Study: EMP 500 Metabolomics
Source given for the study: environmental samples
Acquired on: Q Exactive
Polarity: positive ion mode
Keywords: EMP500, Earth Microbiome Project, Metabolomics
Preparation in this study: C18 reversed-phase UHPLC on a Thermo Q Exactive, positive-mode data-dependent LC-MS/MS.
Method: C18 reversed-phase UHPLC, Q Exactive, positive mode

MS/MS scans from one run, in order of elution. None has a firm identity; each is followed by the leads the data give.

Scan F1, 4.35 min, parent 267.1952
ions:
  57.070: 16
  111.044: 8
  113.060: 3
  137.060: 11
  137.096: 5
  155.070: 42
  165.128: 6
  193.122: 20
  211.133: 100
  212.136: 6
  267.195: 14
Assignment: Likely formula C16H26O3 ([M+H]+, ion C16H27O3+).
Peaks:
267.195 = precursor
211.133 = C12H19O3+
193.122 = C12H17O2+
165.128 = C11H17O+
155.070 = C8H11O3+
137.096 = C9H13O+
137.060 = C8H9O2+
111.044 = C6H7O2+
57.070 = C4H9+

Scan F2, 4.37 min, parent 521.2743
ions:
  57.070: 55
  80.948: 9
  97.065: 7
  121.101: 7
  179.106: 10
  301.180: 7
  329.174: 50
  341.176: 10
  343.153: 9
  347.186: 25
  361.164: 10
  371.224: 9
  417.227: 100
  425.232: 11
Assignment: Likely formula C28H40O9 ([M+H]+, ion C28H41O9+).
Peaks:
425.232 = C26H33O5+
417.227 = C24H33O6+
371.224 = C23H31O4+
361.164 = C20H25O6+
347.186 = C20H27O5+
343.153 = C20H23O5+
341.176 = C21H25O4+
329.174 = C20H25O4+
301.180 = C19H25O3+
179.106 = C11H15O2+
121.101 = C9H13+
97.065 = C6H9O+
57.070 = C4H9+

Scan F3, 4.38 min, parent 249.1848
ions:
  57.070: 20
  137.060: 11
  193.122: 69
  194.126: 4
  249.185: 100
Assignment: Likely 3',5'-Bis(tert-butyl)-4'-hydroxyacetophenone, CC(=O)c1cc(C(C)(C)C)c(O)c(C(C)(C)C)c1 (C16H24O2, [M+H]+).
Structure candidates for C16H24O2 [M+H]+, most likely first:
3',5'-Bis(tert-butyl)-4'-hydroxyacetophenone, CC(=O)c1cc(C(C)(C)C)c(O)c(C(C)(C)C)c1, p=0.76
1-(3,5-ditert-butyl-2-hydroxyphenyl)ethanone, CC(=O)c1cc(C(C)(C)C)cc(C(C)(C)C)c1O, p=0.03
7-tert-butyl-2,2,8-trimethyl-3,4-dihydrochromen-6-ol, Cc1c2c(cc(O)c1C(C)(C)C)CCC(C)(C)O2, p=0.03
something else, p=0.18
Peaks:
249.185 = precursor
193.122 = C12H17O2+ (piece *c1cc(C(C)=O)cc(C(C)(C)C)c1O)
137.060 = C8H9O2+
57.070 = C4H9+ (piece *C(C)(C)C)

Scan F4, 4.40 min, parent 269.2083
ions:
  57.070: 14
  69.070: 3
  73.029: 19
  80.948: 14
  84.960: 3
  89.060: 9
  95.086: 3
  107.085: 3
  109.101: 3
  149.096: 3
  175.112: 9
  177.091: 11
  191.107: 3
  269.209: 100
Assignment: Tentatively 2-(2-decoxyethoxy)ethanol, CCCCCCCCCCOCCOCCO or a related isomer (C14H30O3, [M+Na]+). Class: Organooxygen compounds. Another ion of the same compound would help confirm this.
Peaks:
269.209 = precursor
109.101 = C8H13+
107.085 = C8H11+
95.086 = C7H11+
73.029 = C3H5O2+
69.070 = C5H9+
57.070 = C4H9+

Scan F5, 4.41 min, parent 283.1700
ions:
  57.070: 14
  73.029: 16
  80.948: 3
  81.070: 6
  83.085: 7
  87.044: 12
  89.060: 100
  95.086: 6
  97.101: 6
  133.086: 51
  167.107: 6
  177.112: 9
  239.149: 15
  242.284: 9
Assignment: Fragments with one fitting formula: 97.101 C7H13+, 95.086 C7H11+, 89.060 C4H9O2+, 87.044 C4H7O2+, 83.085 C6H11+, 81.070 C6H9+, 73.029 C3H5O2+, 57.070 C4H9+. Often a marker: 89.060 (polyethylene glycol unit); isomers are possible.

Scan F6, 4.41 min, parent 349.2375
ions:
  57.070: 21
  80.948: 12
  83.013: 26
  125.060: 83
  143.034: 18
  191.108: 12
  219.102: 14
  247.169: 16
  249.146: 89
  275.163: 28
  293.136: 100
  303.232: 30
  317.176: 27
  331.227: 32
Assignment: Likely formula C21H32O4 ([M+H]+, ion C21H33O4+).
Structure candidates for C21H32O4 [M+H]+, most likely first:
CCC(C)C(=O)C1=C(O)C(O)(CCC=C(C)C)C(CC=C(C)C)C1=O, p=0.08
CC(C)=CCC1=C(O)C(CC=C(C)C)C(O)C(C(=O)CC(C)C)=C1O, p=0.07
CC(C)=CCCC1(O)C(O)=C(C(=O)CC(C)C)C(=O)C1CC=C(C)C, p=0.05
ad-isohumulone, CC(C)=CCC(=O)C1(O)C(O)=C(C(C)C(C)C)C(=O)C1CC=C(C)C, p=0.03
something else, p=0.77
Peaks:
331.227 = C21H31O3+
303.232 = C20H31O2+
275.163 = C17H23O3+
247.169 = C16H23O2+
219.102 = C13H15O3+
191.108 = C12H15O2+
143.034 = C6H7O4+
125.060 = C7H9O2+
83.013 = C4H3O2+
57.070 = C4H9+

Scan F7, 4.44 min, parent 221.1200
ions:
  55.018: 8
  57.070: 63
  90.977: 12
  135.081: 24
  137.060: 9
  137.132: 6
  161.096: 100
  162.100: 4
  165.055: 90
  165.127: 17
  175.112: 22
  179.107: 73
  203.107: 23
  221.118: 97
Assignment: Fragments with one fitting formula: 57.070 C4H9+.

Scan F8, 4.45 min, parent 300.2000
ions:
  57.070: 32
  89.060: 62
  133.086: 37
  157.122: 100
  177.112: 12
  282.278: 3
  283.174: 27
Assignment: Tentatively Hexaethylene glycol, OCCOCCOCCOCCOCCOCCO or a related isomer (C12H26O7, [M+NH4]+).
Structure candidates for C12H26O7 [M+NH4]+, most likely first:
Hexaethylene glycol, OCCOCCOCCOCCOCCOCCO, p=0.44
something else, p=0.56
Peaks:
283.174 = C12H27O7+
157.122 = C9H17O2+
133.086 = C6H13O3+
89.060 = C4H9O2+
57.070 = C4H9+

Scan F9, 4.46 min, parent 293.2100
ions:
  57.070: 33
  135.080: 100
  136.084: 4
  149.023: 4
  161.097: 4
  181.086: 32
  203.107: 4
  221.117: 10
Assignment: Ion formula probably C18H29O3+.
Peaks:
221.117 = C13H17O3+
181.086 = C10H13O3+
135.080 = C9H11O+
57.070 = C4H9+

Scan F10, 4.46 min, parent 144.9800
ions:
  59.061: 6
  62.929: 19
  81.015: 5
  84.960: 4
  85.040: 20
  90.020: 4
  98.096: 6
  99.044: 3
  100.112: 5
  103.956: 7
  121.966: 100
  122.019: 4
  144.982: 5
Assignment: Not annotated.

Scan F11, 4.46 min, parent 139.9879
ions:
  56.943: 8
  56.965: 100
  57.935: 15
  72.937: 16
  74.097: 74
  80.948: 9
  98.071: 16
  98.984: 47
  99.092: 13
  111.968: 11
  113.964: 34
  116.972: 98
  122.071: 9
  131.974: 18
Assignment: Likely inorganic or metal-containing ion.

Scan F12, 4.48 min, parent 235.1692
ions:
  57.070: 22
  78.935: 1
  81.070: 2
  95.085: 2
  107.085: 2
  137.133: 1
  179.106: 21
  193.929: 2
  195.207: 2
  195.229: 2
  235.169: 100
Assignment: Likely 3,5-Ditert-butyl-4-hydroxybenzaldehyde, CC(C)(C)c1cc(C=O)cc(C(C)(C)C)c1O (C15H22O2, [M+H]+).
Structure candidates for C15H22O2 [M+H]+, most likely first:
3,5-Ditert-butyl-4-hydroxybenzaldehyde, CC(C)(C)c1cc(C=O)cc(C(C)(C)C)c1O, p=0.86
3,5-Di-tert-butylsalicylaldehyde, CC(C)(C)c1cc(C=O)c(O)c(C(C)(C)C)c1, p=0.06
something else, p=0.08
Peaks:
235.169 = precursor
179.106 = C11H15O2+ (piece *c1cc(C=O)cc(C(C)(C)C)c1O)
137.133 = C10H17+
107.085 = C8H11+
95.085 = C7H11+
81.070 = C6H9+
57.070 = C4H9+ (piece *C(C)(C)C)

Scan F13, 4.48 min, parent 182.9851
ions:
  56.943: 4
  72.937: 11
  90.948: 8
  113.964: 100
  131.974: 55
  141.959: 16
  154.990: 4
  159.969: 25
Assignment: Likely inorganic or metal-containing ion.

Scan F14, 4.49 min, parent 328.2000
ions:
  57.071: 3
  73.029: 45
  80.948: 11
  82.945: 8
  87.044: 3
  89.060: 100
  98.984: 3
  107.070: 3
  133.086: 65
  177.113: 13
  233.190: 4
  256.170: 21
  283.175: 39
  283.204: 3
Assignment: Ion formula probably C21H27O3+. What was isolated is the M+1 isotope of that ion.

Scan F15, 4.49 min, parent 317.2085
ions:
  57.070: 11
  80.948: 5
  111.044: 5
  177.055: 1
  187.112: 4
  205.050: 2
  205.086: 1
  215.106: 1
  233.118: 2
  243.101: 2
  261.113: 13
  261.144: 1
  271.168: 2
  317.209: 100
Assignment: Ion formula C18H30NaO3+; adduct and structure open. Another ion of the same compound would help confirm this.

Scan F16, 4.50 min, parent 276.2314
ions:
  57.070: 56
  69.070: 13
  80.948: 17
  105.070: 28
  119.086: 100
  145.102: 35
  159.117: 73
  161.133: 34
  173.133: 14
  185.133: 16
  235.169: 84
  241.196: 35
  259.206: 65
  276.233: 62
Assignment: Ion formula probably C18H30NO+.
Peaks:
276.233 = precursor
259.206 = C18H27O+
241.196 = C18H25+
173.133 = C13H17+
161.133 = C12H17+
159.117 = C12H15+
145.102 = C11H13+
119.086 = C9H11+
105.070 = C8H9+
69.070 = C5H9+
57.070 = C4H9+

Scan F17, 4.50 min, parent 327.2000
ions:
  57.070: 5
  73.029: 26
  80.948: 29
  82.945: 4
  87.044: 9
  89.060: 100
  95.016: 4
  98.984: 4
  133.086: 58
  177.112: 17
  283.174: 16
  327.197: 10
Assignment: Likely heptaethylene glycol, OCCOCCOCCOCCOCCOCCOCCO (C14H30O8, [M+H]+). Class: Organooxygen compounds.
Structure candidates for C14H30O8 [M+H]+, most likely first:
heptaethylene glycol, OCCOCCOCCOCCOCCOCCOCCO, p=0.73
something else, p=0.27
Peaks:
283.174 = C12H27O7+
177.112 = C8H17O4+ (piece *CCOCCOCCOCCO)
133.086 = C6H13O3+ (piece *CCOCCOCCO)
89.060 = C4H9O2+ (piece *CCOCCO)
87.044 = C4H7O2+
73.029 = C3H5O2+
57.070 = C4H9+

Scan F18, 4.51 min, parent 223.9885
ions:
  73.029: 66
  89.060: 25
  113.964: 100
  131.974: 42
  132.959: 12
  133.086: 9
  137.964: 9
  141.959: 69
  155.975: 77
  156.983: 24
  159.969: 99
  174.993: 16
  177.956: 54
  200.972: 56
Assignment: Likely inorganic or metal-containing ion.

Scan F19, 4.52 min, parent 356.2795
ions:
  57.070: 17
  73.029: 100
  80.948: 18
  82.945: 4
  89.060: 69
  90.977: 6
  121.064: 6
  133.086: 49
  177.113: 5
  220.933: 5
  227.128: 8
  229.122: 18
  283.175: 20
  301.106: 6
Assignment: Likely formula C20H34O4 ([M+NH4]+, ion C20H38NO4+).
Peaks:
227.128 = C12H19O4+
121.064 = C8H9O+
73.029 = C3H5O2+
57.070 = C4H9+

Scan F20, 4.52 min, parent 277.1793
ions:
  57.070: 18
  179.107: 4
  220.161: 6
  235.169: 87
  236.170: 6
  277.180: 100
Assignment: Tentatively (2,6-ditert-butyl-4-formylphenyl) acetate, CC(=O)Oc1c(C(C)(C)C)cc(C=O)cc1C(C)(C)C or a related isomer (C17H24O3, [M+H]+).
Structure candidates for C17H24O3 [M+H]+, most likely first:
(2,6-ditert-butyl-4-formylphenyl) acetate, CC(=O)Oc1c(C(C)(C)C)cc(C=O)cc1C(C)(C)C, p=0.26
(2,4-ditert-butyl-6-formylphenyl) acetate, CC(=O)Oc1c(C=O)cc(C(C)(C)C)cc1C(C)(C)C, p=0.05
(3,6-ditert-butyl-2-formylphenyl) acetate, CC(=O)Oc1c(C(C)(C)C)ccc(C(C)(C)C)c1C=O, p=0.03
CC(=O)OC=C1C=C(C(C)(C)C)C(=O)C(C(C)(C)C)=C1, p=0.03
something else, p=0.63
Peaks:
277.180 = precursor
235.169 = C15H23O2+
179.107 = C11H15O2+
57.070 = C4H9+

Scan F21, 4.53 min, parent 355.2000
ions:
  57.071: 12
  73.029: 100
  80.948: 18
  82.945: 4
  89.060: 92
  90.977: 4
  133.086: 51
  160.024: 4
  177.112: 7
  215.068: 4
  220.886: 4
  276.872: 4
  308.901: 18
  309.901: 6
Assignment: Fragments with one fitting formula: 89.060 C4H9O2+, 73.029 C3H5O2+, 57.071 C4H9+. Often a marker: 89.060 (polyethylene glycol unit); isomers are possible.

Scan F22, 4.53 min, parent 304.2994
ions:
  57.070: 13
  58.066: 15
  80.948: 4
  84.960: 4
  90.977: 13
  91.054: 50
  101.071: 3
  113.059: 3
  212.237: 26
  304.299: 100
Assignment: Likely Benzododecinium, CCCCCCCCCCCC[N+](C)(C)Cc1ccccc1 or a close isomer (C21H38N, [M]+). Class: Benzene and substituted derivatives.
Structure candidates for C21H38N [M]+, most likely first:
Benzododecinium, CCCCCCCCCCCC[N+](C)(C)Cc1ccccc1, p=0.72
something else, p=0.28
Peaks:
304.299 = precursor
212.237 = C14H30N+
91.054 = C7H7+
58.066 = C3H8N+
57.070 = C4H9+

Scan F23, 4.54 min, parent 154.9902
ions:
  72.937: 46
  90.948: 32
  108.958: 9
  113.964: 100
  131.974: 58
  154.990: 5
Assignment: Likely inorganic or metal-containing ion.

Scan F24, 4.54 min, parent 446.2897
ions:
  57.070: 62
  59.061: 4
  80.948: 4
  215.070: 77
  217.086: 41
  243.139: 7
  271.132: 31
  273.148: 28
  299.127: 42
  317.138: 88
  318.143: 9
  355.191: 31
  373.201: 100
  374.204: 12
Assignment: Likely formula C26H36O5 ([M+NH4]+, ion C26H40NO5+).
Peaks:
373.201 = C22H29O5+
317.138 = C18H21O5+
273.148 = C17H21O3+
271.132 = C17H19O3+
243.139 = C16H19O2+
217.086 = C13H13O3+
215.070 = C13H11O3+
57.070 = C4H9+

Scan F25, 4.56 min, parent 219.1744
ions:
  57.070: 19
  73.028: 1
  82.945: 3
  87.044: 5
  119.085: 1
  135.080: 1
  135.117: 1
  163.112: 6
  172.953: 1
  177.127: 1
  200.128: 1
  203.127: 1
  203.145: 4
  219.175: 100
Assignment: Likely formula C15H22O ([M+H]+, ion C15H23O+). This scan alone may not settle the call.
Structure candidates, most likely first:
3,5-Di-tert-butylbenzaldehyde, CC(C)(C)c1cc(C=O)cc(C(C)(C)C)c1 as [M+H]+, p=0.33
3,5-Di-tert-butyl-4-hydroxybenzyl alcohol, CC(C)(C)c1cc(CO)cc(C(C)(C)C)c1O as [M+H-H2O]+, p=0.05
something else, p=0.62
Peaks:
219.175 = precursor
163.112 = C11H15O+
135.080 = C9H11O+
119.085 = C9H11+
57.070 = C4H9+

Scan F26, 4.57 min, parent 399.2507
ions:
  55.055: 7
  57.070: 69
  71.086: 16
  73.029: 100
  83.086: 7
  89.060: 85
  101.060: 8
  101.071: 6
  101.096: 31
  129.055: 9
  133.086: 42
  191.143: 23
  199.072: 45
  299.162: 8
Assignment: Likely Tri(butoxyethyl)phosphate, CCCCOCCOP(=O)(OCCOCCCC)OCCOCCCC (C18H39O7P, [M+H]+).
Structure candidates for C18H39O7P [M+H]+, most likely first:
Tri(butoxyethyl)phosphate, CCCCOCCOP(=O)(OCCOCCCC)OCCOCCCC, p=0.85
something else, p=0.15
Peaks:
299.162 = C12H28O6P+ (piece *OP(=O)(OCCOCCCC)OCCOCCCC)
199.072 = C6H16O5P+
191.143 = C13H19O+
133.086 = C6H13O3+
129.055 = C6H9O3+
101.096 = C6H13O+ (piece *CCOCCCC)
101.060 = C5H9O2+
89.060 = C4H9O2+
83.086 = C6H11+
73.029 = C3H5O2+
71.086 = C5H11+
57.070 = C4H9+ (piece *CCCC)
55.055 = C4H7+

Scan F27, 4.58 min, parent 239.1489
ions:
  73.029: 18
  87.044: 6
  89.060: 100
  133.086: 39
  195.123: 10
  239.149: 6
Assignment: Likely pentaethylene glycol, OCCOCCOCCOCCOCCO (C10H22O6, [M+H]+). Class: Organooxygen compounds.
Structure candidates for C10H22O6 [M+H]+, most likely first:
pentaethylene glycol, OCCOCCOCCOCCOCCO, p=0.87
something else, p=0.13
Peaks:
239.149 = precursor
195.123 = C8H19O5+
133.086 = C6H13O3+ (piece *CCOCCOCCO)
89.060 = C4H9O2+ (piece *CCOCCO)
87.044 = C4H7O2+
73.029 = C3H5O2+

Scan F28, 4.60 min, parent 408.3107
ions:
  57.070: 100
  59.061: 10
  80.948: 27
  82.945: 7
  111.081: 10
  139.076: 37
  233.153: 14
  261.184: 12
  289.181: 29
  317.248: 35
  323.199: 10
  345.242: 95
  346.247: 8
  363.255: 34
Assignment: Likely formula C24H38O4 ([M+NH4]+, ion C24H42NO4+).
Peaks:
363.255 = C22H35O4+
345.242 = C22H33O3+
317.248 = C21H33O2+
261.184 = C17H25O2+
233.153 = C15H21O2+
139.076 = C8H11O2+
111.081 = C7H11O+
57.070 = C4H9+

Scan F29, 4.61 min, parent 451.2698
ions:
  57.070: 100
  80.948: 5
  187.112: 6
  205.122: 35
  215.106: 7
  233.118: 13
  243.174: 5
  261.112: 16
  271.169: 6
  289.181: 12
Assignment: Ion formula probably C25H39O7+.
Peaks:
289.181 = C18H25O3+
271.169 = C18H23O2+
261.112 = C15H17O4+
243.174 = C17H23O+
233.118 = C14H17O3+
215.106 = C14H15O2+
205.122 = C13H17O2+
187.112 = C13H15O+
57.070 = C4H9+
